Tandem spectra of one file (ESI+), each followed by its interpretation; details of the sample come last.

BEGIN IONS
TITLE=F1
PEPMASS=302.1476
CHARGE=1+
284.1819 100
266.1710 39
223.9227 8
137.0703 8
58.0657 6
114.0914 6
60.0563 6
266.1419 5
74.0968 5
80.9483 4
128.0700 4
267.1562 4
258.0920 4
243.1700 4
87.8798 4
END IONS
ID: Neutral losses: HCl to 266.1710. Small ions: 114.0914 C6H12NO+, 58.0657 C3H8N+. Retention 54 s.

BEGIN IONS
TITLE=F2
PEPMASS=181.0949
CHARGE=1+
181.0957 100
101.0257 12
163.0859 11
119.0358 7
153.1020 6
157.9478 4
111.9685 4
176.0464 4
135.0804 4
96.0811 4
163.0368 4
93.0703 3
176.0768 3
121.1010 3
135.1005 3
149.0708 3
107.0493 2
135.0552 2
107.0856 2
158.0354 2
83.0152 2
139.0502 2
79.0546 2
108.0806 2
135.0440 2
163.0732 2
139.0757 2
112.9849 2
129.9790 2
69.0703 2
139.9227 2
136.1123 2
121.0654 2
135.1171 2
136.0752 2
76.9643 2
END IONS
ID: Ion formula C7H14N2NaO2+; adduct and structure open. This ion alone may not settle the call. Retention 61 s.

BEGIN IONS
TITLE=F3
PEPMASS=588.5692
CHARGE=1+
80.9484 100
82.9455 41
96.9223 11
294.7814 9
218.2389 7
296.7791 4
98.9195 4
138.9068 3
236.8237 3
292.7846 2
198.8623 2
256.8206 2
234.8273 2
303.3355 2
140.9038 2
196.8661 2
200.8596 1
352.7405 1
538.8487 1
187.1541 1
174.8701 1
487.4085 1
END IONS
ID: Likely inorganic or metal-containing ion. Retention 38 s.

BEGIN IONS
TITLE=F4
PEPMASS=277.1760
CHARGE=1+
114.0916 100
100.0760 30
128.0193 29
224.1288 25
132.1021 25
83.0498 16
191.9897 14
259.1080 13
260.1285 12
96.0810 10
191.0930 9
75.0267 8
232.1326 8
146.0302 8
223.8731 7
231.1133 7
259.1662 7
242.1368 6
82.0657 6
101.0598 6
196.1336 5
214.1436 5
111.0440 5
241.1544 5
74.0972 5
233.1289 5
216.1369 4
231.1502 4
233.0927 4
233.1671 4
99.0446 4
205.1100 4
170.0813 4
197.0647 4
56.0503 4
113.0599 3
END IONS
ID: Tentative composition C12H25N2O5+. Retention 56 s.
Peak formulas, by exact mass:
- 74.0972 C4H12N+
- 82.0657 C5H8N+
- 83.0498 C5H7O+
- 96.0810 C6H10N+
- 100.0760 C5H10NO+
- 101.0598 C5H9O2+
- 111.0440 C6H7O2+
- 114.0916 C6H12NO+
- 132.1021 C6H14NO2+
- 191.0930 C8H15O5+ loss of C4H10N2
- 196.1336 C11H18NO2+ loss of CH7NO3
- 214.1436 C11H20NO3+ loss of CH5NO2
- 224.1288 C12H18NO3+ loss of 2 H2O + NH3
- 259.1662 C12H23N2O4+ loss of H2O
Ranked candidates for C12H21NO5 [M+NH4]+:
- 6-(5-carboxypentylamino)-6-oxohexanoic acid, O=C(O)CCCCCNC(=O)CCCCC(=O)O (0.29)
- other (0.71)

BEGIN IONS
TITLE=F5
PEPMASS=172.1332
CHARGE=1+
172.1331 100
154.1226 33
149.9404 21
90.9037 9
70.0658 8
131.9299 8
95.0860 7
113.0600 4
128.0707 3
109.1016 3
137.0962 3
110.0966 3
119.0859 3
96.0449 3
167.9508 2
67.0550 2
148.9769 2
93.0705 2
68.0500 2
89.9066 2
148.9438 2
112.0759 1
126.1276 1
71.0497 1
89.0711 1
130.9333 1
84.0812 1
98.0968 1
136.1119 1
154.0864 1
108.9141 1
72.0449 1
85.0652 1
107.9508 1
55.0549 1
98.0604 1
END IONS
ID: C9H18NO2+; most likely C9H17NO2 as [M+H]+. No structure assigned. Retention 54 s.
Peak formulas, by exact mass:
- 67.0550 C5H7+
- 68.0500 C4H6N+
- 70.0658 C4H8N+
- 93.0705 C7H9+ loss of C2H9NO2
- 95.0860 C7H11+ loss of C2H7NO2
- 109.1016 C8H13+ loss of CH5NO2
- 110.0966 C7H12N+ loss of C2H6O2
- 112.0759 C6H10NO+ loss of C3H8O
- 113.0600 C6H9O2+ loss of C3H9N
- 119.0859 C9H11+ loss of 2 H2O + NH3
- 128.0707 C6H10NO2+ loss of C3H8
- 137.0962 C9H13O+ loss of H2O + NH3
- 154.1226 C9H16NO+ loss of H2O
- 172.1331 C9H18NO2+ (precursor)

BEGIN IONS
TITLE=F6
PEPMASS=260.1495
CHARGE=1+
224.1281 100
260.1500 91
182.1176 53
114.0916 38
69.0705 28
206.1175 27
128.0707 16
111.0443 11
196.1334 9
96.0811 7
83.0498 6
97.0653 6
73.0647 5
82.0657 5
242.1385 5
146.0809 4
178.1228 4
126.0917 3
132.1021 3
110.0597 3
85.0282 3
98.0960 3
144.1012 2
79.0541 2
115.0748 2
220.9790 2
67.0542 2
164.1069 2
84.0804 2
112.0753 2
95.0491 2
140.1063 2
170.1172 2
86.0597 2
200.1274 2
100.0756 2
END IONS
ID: C12H22NO5+; most likely C12H21NO5 as [M+H]+. No structure assigned. Retention 57 s.
Peak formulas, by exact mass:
- 69.0705 C5H9+
- 73.0647 C4H9O+
- 82.0657 C5H8N+
- 83.0498 C5H7O+
- 96.0811 C6H10N+
- 97.0653 C6H9O+
- 111.0443 C6H7O2+
- 114.0916 C6H12NO+
- 128.0707 C6H10NO2+
- 146.0809 C6H12NO3+
- 178.1228 C11H16NO+ loss of CH6O4
- 182.1176 C10H16NO2+ loss of C2H6O3
- 196.1334 C11H18NO2+ loss of CH2O2 + H2O
- 206.1175 C12H16NO2+ loss of 3 H2O
- 224.1281 C12H18NO3+ loss of 2 H2O
- 242.1385 C12H20NO4+ loss of H2O
- 260.1500 C12H22NO5+ (precursor)

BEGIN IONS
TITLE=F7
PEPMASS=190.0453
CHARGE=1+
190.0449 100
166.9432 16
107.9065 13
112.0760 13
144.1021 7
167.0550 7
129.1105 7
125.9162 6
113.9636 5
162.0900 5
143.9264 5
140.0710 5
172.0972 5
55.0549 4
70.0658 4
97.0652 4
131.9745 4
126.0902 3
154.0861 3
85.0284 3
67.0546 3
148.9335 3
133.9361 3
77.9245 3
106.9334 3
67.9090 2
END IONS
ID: No confident match or formula. Retention 62 s.

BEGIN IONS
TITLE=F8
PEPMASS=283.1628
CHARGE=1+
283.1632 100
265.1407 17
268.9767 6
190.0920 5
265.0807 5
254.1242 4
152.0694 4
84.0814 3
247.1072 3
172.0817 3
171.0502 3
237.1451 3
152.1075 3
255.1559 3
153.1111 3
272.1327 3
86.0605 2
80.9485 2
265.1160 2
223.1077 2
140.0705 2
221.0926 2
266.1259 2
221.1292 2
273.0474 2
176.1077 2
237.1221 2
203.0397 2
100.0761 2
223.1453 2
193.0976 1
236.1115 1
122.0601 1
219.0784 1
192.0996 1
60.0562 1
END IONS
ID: Ion formula C12H24N2NaO4+; adduct and structure open. This ion alone may not settle the call. Retention 63 s.

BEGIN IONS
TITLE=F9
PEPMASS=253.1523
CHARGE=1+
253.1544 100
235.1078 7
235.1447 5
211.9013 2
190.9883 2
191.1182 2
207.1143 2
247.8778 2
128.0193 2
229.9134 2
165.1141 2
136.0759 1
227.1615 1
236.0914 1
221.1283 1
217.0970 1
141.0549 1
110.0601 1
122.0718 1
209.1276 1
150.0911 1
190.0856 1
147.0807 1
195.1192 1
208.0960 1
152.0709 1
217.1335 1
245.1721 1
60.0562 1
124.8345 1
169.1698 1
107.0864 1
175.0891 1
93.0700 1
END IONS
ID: Ion formula C11H22N2NaO3+; adduct and structure open. This ion alone may not settle the call. Retention 56 s.

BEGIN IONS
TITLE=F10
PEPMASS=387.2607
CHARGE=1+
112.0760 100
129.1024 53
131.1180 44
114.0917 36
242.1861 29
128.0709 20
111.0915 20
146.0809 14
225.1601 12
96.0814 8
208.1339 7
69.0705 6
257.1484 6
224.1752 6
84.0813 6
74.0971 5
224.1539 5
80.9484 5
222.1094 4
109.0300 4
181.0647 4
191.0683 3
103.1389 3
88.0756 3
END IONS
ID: Small ions: 131.1180 C6H15N2O+, 129.1024 C6H13N2O+, 128.0709 C6H10NO2+, 114.0917 C6H12NO+, 112.0760 C6H10NO+, 96.0814 C6H10N+, 84.0813 C5H10N+, 74.0971 C4H12N+, 69.0705 C5H9+. Retention 60 s.

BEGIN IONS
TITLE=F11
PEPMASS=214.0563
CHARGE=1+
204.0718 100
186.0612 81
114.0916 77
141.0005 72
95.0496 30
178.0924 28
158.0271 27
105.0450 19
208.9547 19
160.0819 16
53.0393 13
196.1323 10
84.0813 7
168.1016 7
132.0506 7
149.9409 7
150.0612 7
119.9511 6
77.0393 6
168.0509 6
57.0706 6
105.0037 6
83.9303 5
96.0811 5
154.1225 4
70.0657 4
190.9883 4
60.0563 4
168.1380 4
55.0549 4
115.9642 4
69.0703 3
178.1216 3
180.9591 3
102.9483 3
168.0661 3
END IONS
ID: Neutral losses: CO to 186.0612. Retention 61 s.

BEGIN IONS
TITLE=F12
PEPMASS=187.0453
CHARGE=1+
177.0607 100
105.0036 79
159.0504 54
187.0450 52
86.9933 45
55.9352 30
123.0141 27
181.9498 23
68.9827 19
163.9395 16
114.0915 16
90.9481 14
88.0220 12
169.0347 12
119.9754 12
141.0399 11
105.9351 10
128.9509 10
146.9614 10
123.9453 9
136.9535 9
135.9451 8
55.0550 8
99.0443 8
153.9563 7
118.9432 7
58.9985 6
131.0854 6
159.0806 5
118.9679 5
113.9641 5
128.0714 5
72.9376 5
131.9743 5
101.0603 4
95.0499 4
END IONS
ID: Neutral losses: H2O to 169.0347, CO to 159.0504, CH2O2 to 141.0399. Retention 69 s.

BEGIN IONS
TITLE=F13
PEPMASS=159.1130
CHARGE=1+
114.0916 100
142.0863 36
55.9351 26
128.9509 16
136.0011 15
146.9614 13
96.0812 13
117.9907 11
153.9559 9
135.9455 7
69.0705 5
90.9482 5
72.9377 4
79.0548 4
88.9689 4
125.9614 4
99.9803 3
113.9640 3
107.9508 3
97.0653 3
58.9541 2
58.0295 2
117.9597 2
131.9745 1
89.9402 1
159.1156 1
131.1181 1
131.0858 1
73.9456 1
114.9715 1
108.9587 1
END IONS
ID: C7H15N2O2+; most likely C7H14N2O2 as [M+H]+. No structure assigned. Retention 68 s.
Peak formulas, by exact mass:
- 69.0705 C5H9+ loss of C2H6N2O2
- 79.0548 C6H7+ loss of CH8N2O2
- 96.0812 C6H10N+ loss of CH5NO2
- 114.0916 C6H12NO+ loss of CH3NO
- 142.0863 C7H12NO2+ loss of NH3

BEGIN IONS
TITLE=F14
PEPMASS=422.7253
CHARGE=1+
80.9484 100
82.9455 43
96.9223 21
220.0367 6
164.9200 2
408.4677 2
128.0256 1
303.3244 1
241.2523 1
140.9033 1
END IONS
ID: Likely inorganic or metal-containing ion. Retention 38 s.

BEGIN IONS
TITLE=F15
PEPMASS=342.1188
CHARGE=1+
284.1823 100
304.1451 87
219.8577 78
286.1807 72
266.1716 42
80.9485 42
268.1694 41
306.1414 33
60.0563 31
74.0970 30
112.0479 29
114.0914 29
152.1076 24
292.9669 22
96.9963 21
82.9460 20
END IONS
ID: Small ions: 152.1076 C9H14NO+, 114.0914 C6H12NO+, 74.0970 C4H12N+. Retention 54 s.

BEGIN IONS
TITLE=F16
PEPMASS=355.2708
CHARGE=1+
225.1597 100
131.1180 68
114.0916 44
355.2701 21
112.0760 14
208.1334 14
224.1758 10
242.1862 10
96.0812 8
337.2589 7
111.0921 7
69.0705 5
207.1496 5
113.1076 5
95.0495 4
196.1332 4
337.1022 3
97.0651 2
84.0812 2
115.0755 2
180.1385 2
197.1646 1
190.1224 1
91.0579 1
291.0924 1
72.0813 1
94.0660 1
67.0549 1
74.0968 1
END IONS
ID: C18H35N4O3+; most likely C18H34N4O3 as [M+H]+. No structure assigned. Retention 64 s.
Peak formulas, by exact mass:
- 69.0705 C5H9+
- 96.0812 C6H10N+
- 111.0921 C6H11N2+
- 112.0760 C6H10NO+
- 113.1076 C6H13N2+
- 114.0916 C6H12NO+
- 131.1180 C6H15N2O+
- 207.1496 C12H19N2O+
- 208.1334 C12H18NO2+
- 224.1758 C12H22N3O+
- 225.1597 C12H21N2O2+
- 242.1862 C12H24N3O2+
- 355.2701 C18H35N4O3+ (precursor)

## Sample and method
Source given for the study: environmental samples
Acquired on: Q Exactive
Preparation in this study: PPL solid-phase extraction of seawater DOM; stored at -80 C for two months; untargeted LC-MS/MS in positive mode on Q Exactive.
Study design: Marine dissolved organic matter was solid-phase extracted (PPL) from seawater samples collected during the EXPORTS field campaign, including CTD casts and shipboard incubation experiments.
Setting: shipboard incubation experiment
Method: LC-MS/MS positive mode, Q Exactive
Material: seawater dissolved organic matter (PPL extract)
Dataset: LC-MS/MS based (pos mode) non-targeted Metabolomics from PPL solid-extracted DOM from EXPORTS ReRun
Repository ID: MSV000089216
